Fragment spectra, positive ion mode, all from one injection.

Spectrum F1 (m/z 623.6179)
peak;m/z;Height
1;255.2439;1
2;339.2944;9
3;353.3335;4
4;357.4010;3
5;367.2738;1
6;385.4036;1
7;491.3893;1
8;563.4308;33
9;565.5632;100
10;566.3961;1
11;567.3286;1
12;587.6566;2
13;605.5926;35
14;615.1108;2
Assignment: Reads as inorganic or metal-containing ion. Confidence 0.80. Retention 22.8 min.

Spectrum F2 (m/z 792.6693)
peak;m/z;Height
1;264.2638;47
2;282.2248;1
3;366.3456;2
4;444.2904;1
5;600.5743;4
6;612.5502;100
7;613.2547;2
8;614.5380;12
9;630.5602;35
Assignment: Best ion formula, uncertain: C48H90NO7+. This scan alone may not settle the call. Retention 23.4 min.

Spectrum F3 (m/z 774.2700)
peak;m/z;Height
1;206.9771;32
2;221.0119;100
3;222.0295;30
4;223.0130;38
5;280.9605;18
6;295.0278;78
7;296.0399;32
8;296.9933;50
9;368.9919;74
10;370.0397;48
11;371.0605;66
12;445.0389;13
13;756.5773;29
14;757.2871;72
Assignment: Reads as siloxane background ion. This scan alone may not settle the call. Confidence 0.93. Retention 23.9 min.

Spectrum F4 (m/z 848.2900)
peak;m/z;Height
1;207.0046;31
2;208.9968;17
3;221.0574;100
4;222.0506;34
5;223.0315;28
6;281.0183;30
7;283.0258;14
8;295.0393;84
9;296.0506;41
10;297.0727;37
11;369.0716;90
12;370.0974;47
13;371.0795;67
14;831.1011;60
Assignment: Reads as siloxane background ion. This scan alone may not settle the call. Confidence 0.93. Retention 24.5 min.

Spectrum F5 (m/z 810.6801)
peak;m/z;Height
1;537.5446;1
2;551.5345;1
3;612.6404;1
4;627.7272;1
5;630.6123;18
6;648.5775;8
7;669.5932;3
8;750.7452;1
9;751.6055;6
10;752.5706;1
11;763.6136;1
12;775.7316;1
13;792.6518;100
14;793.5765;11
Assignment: Best ion formula, uncertain: C48H92NO8+. Retention 23.6 min.

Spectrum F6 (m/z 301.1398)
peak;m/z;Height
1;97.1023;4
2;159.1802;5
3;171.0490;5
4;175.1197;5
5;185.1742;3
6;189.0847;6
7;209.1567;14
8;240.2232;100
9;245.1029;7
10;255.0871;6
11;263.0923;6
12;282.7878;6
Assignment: Best ion formula, uncertain: C16H22NaO4+. This scan alone may not settle the call. Retention 23.7 min.

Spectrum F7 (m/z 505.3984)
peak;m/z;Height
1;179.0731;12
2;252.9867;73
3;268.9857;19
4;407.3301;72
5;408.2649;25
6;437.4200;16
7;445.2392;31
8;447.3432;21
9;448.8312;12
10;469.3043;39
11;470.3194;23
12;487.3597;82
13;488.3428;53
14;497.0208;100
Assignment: Best ion formula, uncertain: C30H53N2O4+. This scan alone may not settle the call. Retention 23.7 min.

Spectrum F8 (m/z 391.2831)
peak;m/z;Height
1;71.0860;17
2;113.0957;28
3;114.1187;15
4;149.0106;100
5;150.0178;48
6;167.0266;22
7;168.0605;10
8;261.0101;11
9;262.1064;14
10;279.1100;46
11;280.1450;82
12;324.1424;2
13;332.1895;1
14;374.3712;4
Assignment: Ion C24H39O4+, likely [M+H]+ of C24H38O4; structure open. Some main peaks are unassigned, so the spectrum may be mixed. Retention 24.6 min.

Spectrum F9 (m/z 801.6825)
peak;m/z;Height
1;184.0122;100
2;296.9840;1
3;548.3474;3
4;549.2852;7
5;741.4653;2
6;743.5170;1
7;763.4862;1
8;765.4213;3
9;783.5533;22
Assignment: Best ion formula, uncertain: C46H94N2O6P+. Confidence 0.65. Retention 23.8 min.

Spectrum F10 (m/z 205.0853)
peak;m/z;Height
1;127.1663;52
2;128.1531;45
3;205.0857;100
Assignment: Best ion formula, uncertain: C12H13O3+. This scan alone may not settle the call. Retention 23.5 min.

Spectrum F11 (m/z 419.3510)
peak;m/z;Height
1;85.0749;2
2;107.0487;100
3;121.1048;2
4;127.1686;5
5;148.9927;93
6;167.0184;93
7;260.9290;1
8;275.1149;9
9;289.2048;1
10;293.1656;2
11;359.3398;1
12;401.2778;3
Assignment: Best ion formula, uncertain: C27H47O3+. This scan alone may not settle the call. Some main peaks are unassigned, so the spectrum may be mixed. Retention 23.3 min.

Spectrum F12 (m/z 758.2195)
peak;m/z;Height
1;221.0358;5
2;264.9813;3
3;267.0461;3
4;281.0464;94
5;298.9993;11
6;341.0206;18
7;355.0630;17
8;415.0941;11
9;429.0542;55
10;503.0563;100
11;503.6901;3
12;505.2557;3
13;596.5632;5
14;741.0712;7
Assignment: Reads as siloxane background ion. This scan alone may not settle the call. Confidence 0.93. Retention 22.8 min.

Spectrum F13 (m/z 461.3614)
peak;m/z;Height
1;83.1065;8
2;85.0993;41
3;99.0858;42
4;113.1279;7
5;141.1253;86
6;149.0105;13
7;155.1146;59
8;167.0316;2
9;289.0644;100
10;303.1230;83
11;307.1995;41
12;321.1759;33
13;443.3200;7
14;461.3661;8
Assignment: The ion is C29H49O4+. This scan alone may not settle the call. Some main peaks are unassigned, so the spectrum may be mixed. Retention 22.9 min.

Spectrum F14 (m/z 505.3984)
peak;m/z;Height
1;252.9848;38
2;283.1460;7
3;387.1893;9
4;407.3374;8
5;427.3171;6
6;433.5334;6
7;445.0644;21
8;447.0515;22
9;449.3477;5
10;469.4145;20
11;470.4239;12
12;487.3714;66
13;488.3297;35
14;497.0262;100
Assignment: Best ion formula, uncertain: C30H53N2O4+. This scan alone may not settle the call. Some main peaks are unassigned, so the spectrum may be mixed. Retention 23.0 min.

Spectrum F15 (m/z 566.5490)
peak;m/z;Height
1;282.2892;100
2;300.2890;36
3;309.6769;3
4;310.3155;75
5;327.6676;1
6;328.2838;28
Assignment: Best ion formula, uncertain: C36H72NO3+. Retention 23.4 min.

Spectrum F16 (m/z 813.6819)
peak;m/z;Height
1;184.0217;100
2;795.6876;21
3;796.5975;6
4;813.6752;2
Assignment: Best ion formula, uncertain: C47H94N2O6P+. This scan alone may not settle the call. Some main peaks are unassigned, so the spectrum may be mixed. Retention 23.2 min.

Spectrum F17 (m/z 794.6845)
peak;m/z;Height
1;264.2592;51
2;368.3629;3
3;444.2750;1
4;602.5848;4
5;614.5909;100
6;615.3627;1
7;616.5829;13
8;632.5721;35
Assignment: Best ion formula, uncertain: C48H92NO7+. Retention 24.4 min.

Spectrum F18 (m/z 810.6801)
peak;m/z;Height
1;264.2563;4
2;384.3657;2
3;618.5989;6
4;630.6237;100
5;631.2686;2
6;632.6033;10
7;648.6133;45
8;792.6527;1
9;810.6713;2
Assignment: Best ion formula, uncertain: C48H92NO8+. This scan alone may not settle the call. Retention 24.1 min.

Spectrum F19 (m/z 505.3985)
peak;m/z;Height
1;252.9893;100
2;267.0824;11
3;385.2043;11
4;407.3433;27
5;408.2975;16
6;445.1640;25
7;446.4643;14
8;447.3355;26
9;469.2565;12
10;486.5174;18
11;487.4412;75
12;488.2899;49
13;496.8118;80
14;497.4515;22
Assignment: Best ion formula, uncertain: C30H53N2O4+. This scan alone may not settle the call. Some main peaks are unassigned, so the spectrum may be mixed. Retention 24.3 min.

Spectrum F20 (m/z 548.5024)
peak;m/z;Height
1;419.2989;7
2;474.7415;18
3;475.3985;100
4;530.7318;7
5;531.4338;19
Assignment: The ion is C35H66NO3+. This scan alone may not settle the call. Retention 23.3 min.

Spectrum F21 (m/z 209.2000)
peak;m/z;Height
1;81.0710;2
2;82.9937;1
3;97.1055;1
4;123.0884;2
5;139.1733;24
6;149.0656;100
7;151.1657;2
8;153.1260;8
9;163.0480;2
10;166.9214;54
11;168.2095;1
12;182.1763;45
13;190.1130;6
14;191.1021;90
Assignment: Best ion formula, uncertain: C13H25N2+. This scan alone may not settle the call. Some main peaks are unassigned, so the spectrum may be mixed. Retention 24.0 min.

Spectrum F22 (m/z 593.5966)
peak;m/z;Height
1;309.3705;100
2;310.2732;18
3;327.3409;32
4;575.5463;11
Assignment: Ion C38H77N2O2+, likely [M+H]+ of C38H76N2O2; structure open. Some main peaks are unassigned, so the spectrum may be mixed. Retention 23.9 min.

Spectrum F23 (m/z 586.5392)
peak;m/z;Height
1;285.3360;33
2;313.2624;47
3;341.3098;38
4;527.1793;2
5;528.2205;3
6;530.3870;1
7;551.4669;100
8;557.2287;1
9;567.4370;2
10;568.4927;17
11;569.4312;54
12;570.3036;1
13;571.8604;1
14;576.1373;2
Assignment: Best ion formula, uncertain: C35H72NO5+. Some main peaks are unassigned, so the spectrum may be mixed. Retention 23.2 min.

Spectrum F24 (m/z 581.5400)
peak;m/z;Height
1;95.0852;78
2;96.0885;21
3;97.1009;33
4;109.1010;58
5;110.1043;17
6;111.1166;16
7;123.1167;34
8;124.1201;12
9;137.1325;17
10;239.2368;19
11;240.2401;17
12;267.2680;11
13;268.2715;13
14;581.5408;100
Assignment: Best ion formula, uncertain: C37H71O4+. Retention 24.2 min.

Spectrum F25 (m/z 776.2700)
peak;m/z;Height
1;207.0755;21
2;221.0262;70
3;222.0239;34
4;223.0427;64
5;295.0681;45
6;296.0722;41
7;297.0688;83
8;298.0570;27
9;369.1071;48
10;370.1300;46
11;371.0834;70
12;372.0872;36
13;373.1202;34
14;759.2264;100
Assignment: Reads as siloxane background ion. This scan alone may not settle the call. Confidence 0.93. Retention 23.9 min.

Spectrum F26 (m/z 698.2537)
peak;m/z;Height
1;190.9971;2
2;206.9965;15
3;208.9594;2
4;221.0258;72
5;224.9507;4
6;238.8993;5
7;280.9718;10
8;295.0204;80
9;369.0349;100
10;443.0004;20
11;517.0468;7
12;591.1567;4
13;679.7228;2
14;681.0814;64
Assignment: Reads as siloxane background ion. This scan alone may not settle the call. Confidence 0.93. Retention 23.1 min.

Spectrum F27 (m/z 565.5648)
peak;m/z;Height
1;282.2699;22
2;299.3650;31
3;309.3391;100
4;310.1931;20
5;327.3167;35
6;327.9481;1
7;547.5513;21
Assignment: Best ion formula, uncertain: C36H73N2O2+. Retention 22.8 min.

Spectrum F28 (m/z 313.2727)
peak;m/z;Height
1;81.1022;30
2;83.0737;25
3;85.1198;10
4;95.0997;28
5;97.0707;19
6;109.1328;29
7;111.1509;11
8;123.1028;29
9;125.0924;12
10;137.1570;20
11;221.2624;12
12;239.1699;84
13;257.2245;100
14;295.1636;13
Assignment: Best ion formula, uncertain: C19H37O3+. This scan alone may not settle the call. Some main peaks are unassigned, so the spectrum may be mixed. Retention 24.2 min.

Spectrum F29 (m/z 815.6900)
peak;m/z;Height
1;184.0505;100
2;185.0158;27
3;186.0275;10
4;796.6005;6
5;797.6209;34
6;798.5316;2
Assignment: Best ion formula, uncertain: C47H94N2O6P+. The selected precursor is its M+2 isotope peak. Retention 23.1 min.

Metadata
Instrument: LTQ Velos ETD
Run type: pooled QC
Method: LC-MS/MS lipidomics, positive mode
Dataset: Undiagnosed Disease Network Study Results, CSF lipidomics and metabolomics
